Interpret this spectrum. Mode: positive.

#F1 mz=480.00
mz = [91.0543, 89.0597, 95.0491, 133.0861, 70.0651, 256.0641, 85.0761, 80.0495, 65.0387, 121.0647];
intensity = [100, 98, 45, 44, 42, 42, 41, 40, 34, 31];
Reads as inorganic or metal-containing ion. A better scan would help confirm this. Elutes at 1.7 min.

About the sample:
Source given for the study: Water
Study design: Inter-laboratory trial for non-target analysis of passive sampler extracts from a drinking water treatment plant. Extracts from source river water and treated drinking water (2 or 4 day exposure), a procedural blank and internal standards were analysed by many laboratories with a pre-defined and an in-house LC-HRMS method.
Material: river water passive sampler extract
Method: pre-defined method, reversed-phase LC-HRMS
